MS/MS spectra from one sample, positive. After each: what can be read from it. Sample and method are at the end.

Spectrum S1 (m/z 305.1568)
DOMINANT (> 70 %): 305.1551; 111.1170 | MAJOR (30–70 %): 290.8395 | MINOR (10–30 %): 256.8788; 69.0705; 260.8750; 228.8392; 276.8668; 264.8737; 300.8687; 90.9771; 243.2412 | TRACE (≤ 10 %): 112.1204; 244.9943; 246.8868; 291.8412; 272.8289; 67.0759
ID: Small ions: 111.1170 C8H15+, 69.0705 C5H9+. RT = 2618 s

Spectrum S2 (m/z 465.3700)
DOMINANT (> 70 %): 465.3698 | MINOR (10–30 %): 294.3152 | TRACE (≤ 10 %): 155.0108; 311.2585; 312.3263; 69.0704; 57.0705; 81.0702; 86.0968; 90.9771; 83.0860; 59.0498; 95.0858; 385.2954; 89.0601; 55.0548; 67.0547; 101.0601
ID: Small ions: 101.0601 C5H9O2+, 95.0858 C7H11+, 89.0601 C4H9O2+, 86.0968 C5H12N+, 83.0860 C6H11+, 81.0702 C6H9+, 69.0704 C5H9+, 67.0547 C5H7+, 59.0498 C3H7O+, 57.0705 C4H9+, 55.0548 C4H7+. Commonly read as 89.0601 (polyethylene glycol unit), though other structures fit. RT = 2622 s

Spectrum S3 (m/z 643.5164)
DOMINANT (> 70 %): 500.4824 [C34H62NO+] | MAJOR (30–70 %): 262.2525 [C18H32N+] | MINOR (10–30 %): 518.4937 [C34H64NO2+]; 280.2629; 501.4872 | TRACE (≤ 10 %): 95.0860 [C7H11+]; 81.0704 [C6H9+]; 83.0860 [C6H11+]; 59.0498 [C3H7O+]; 67.0548 [C5H7+]; 109.1012 [C8H13+]; 263.2564; 519.4979; 69.0704 [C5H9+]; 121.1013; 90.9770; 126.0321; 89.0601
ID: [M+H]+ of C36H71N2O5P; a weak lead is CCCCCCCCCC=CCCC=CC(O)C(COP(=O)(O)CCN)NC(=O)CCCCCCCCCCCCCCC or something close to it. Class: Sphingolipids. Confidence 0.52. RT = 2620 s.
Structure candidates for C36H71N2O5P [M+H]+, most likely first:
CCCCCCCCCC=CCCC=CC(O)C(COP(=O)(O)CCN)NC(=O)CCCCCCCCCCCCCCC, p=38%
none of these, p=62%

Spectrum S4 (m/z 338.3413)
DOMINANT (> 70 %): 300.8683; 83.0861 [C6H11+]; 97.1017 [C7H13+]; 57.0707 [C4H9+]; 95.0859 [C7H11+]; 69.0706 [C5H9+]; 135.1169 [C10H15+] | MAJOR (30–70 %): 256.8787; 270.8767; 109.1014 [C8H13+]; 81.0705 [C6H9+]; 60.0816 [C3H10N+]; 71.0863 [C5H11+]; 338.3398 [C22H44NO+ (precursor)]; 111.1172 [C8H15+]; 59.0499 [C3H7O+]; 85.1018 [C6H13+]; 121.1013 [C9H13+]
ID: Composition C22H44NO+; not identified further. May be an in-source fragment. Confidence 0.99. RT = 2616 s

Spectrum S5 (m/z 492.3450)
DOMINANT (> 70 %): 320.3307 [C22H42N+] | MAJOR (30–70 %): 338.3412 [C22H44NO+] | MINOR (10–30 %): 474.3349 [C25H49NO5P+ (H2O lost)]; 321.3342; 418.3076 [C22H45NO4P+ (C3H6O2 lost)] | TRACE (≤ 10 %): 413.3228; 155.0105 [C3H8O5P+]; 492.3497 [C25H51NO6P+ (precursor)]; 339.3456; 340.7981; 95.0858 [C7H11+]; 81.0704; 83.0861; 338.8013; 109.1016; 366.7786; 57.0706; 142.0266
ID: Likely the lipid LPE O-20:2 (C25H50NO6P, [M+H]+). Confidence 0.85. RT = 2622 s

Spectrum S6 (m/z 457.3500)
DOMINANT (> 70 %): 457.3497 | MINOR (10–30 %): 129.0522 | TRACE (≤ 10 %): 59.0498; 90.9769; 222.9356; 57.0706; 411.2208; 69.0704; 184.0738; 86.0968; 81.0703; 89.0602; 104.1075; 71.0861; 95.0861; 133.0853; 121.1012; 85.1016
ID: Small ions: 121.1012 C9H13+, 104.1075 C5H14NO+, 95.0861 C7H11+, 89.0602 C4H9O2+, 86.0968 C5H12N+, 85.1016 C6H13+, 81.0703 C6H9+, 71.0861 C5H11+, 69.0704 C5H9+, 59.0498 C3H7O+, 57.0706 C4H9+. RT = 2618 s

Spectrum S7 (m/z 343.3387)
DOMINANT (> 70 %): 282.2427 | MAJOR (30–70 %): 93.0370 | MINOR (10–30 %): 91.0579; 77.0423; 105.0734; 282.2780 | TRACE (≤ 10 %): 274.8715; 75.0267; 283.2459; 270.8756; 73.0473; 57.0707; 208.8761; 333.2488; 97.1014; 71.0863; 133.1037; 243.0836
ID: Small ions: 97.1014 C7H13+, 71.0863 C5H11+, 57.0707 C4H9+. RT = 2621 s

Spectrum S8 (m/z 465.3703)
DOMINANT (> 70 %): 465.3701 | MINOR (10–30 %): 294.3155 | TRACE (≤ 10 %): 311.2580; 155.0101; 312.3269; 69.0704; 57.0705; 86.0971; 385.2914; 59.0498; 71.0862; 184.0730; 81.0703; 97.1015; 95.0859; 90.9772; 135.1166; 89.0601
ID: Small ions: 135.1166 C10H15+, 97.1015 C7H13+, 95.0859 C7H11+, 89.0601 C4H9O2+, 86.0971 C5H12N+, 81.0703 C6H9+, 71.0862 C5H11+, 69.0704 C5H9+, 59.0498 C3H7O+, 57.0705 C4H9+. RT = 2617 s

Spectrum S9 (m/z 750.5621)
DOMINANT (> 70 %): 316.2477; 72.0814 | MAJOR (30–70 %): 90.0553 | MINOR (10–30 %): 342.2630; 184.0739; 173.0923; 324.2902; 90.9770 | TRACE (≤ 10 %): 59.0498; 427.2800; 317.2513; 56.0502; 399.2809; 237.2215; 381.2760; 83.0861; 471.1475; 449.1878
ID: Small ions: 173.0923 C7H13N2O3+, 90.0553 C3H8NO2+, 72.0814 C4H10N+, 59.0498 C3H7O+. RT = 2623 s

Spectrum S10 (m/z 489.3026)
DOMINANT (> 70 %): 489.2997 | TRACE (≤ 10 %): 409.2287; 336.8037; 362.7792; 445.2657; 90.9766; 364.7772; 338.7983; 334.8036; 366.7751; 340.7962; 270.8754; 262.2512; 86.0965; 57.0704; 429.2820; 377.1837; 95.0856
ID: Neutral losses: C2H4O2 to 429.2820. Small ions: 95.0856 C7H11+, 86.0965 C5H12N+, 57.0704 C4H9+. Commonly read as 86.0965 (leucine or isoleucine immonium), though other structures fit. RT = 2618 s

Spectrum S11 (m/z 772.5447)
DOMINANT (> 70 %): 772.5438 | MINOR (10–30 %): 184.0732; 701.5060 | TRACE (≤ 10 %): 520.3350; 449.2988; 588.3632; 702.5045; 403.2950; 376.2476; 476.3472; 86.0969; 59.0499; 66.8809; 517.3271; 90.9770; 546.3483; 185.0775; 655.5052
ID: Small ions: 86.0969 C5H12N+, 59.0499 C3H7O+. RT = 2617 s

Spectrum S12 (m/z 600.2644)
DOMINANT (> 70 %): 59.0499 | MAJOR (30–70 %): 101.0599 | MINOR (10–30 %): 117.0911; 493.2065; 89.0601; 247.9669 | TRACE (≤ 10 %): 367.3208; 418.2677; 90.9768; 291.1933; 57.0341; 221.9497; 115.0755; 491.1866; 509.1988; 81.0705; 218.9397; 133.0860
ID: Small ions: 117.0911 C6H13O2+, 101.0599 C5H9O2+, 89.0601 C4H9O2+, 59.0499 C3H7O+. RT = 2617 s

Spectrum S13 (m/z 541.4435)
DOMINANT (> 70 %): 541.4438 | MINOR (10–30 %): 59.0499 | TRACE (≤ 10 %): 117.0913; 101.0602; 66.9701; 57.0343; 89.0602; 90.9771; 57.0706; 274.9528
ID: Small ions: 117.0913 C6H13O2+, 101.0602 C5H9O2+, 89.0602 C4H9O2+, 59.0499 C3H7O+, 57.0706 C4H9+, 57.0343 C3H5O+. Tentative formulas, best first: C30H62NaO6+ (76% of fragment height). RT = 2620 s

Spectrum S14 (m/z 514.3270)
DOMINANT (> 70 %): 471.2839 [C23H45NaO6P+ (C2H5N lost)] | MAJOR (30–70 %): 176.9923 [C3H7NaO5P+]; 59.0499 [C3H7O+] | MINOR (10–30 %): 67.0171 [C4H3O+]; 472.2860; 453.2739 [C23H43NaO5P+ (C2H7NO lost)]; 360.7847 | TRACE (≤ 10 %): 334.8065; 117.0912 [C6H13O2+]; 221.9512; 89.0601; 195.0032 [C3H9NaO6P+]; 120.9662; 90.9770; 145.9976 [C2H6NNaO3P+]; 391.3197; 115.0754; 453.1389
ID: A weak lead: LPE O-20:2, C25H50NO6P, [M+Na]+. Confidence 0.69. RT = 2619 s

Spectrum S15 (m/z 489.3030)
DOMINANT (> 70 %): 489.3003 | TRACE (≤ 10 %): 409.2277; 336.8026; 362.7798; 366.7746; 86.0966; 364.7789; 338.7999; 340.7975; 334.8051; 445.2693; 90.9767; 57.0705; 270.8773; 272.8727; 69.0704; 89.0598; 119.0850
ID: Small ions: 89.0598 C4H9O2+, 86.0966 C5H12N+, 69.0704 C5H9+, 57.0705 C4H9+. Commonly read as 86.0966 (leucine or isoleucine immonium), though other structures fit. RT = 2623 s

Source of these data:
Species: Bathymodiolus azoricus
Instrument: Q Exactive
Preparation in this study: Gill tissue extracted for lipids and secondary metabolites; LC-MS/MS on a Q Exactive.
Material: gill tissue
Study: Bathymodiolus comp
MassIVE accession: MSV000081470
